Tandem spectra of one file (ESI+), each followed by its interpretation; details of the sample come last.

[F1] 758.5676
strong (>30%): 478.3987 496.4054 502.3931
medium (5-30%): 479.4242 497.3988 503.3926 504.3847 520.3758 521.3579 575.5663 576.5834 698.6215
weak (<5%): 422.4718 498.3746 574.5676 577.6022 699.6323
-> Tentative composition C42H81NO8P+. A better scan would help confirm this. (p = 0.70). Retention time: 825 s.
Peak assignments: 521.3579 C27H54O7P+; 520.3758 C27H55NO6P+; 497.3988 C26H58O6P+; 479.4242 C27H60O4P+; 478.3987 C26H57NO4P+

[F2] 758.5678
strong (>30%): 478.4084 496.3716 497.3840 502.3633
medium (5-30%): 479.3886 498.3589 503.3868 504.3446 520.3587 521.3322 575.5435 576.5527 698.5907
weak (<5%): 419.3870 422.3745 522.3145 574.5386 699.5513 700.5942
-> Tentatively the lipid PC 34:2 (C42H80NO8P, [M+H]+). A better scan would help confirm this. (p = 0.54). Retention time: 824 s.
Peak assignments: 575.5435 C38H71O3+ loss of C4H10NO5P; 504.3446 C26H51NO6P+; 503.3868 C28H56O5P+; 502.3633 C27H53NO5P+; 498.3589 C24H53NO7P+; 496.3716 C25H55NO6P+

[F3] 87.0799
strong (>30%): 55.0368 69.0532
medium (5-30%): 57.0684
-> Tentative composition C5H11O+. A better scan would help confirm this. Some main peaks are unassigned, so the spectrum may be mixed. Retention time: 824 s.

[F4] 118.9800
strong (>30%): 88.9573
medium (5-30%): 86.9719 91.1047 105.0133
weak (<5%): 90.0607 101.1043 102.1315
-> Likely inorganic or metal-containing ion. A better scan would help confirm this. (p = 0.78). Retention time: 825 s.

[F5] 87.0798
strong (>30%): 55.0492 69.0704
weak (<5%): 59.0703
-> Tentative composition C5H11O+. Some main peaks are unassigned, so the spectrum may be mixed. Retention time: 825 s.

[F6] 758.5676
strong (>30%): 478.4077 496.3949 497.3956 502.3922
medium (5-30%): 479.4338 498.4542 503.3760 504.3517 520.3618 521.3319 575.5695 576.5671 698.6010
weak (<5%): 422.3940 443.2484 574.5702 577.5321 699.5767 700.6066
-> Tentative composition C42H81NO8P+. A better scan would help confirm this. (p = 0.66). Retention time: 826 s.
Peak assignments: 498.4542 C30H60NO4+

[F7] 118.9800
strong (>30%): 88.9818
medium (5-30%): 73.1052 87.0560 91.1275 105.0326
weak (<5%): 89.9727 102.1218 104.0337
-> Likely inorganic or metal-containing ion. A better scan would help confirm this. (p = 0.78). Retention time: 826 s.

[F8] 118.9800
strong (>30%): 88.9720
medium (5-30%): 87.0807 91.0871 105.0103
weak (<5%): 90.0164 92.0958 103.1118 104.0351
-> Likely inorganic or metal-containing ion. A better scan would help confirm this. (p = 0.78). Retention time: 824 s.

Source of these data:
Species: Homo sapiens
Instrument: LTQ Orbitrap Velos (Thermo Scientific)
Material: maternal plasma
Project: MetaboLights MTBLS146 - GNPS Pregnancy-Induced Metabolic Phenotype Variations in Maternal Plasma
Keywords: Homo sapiens
Repository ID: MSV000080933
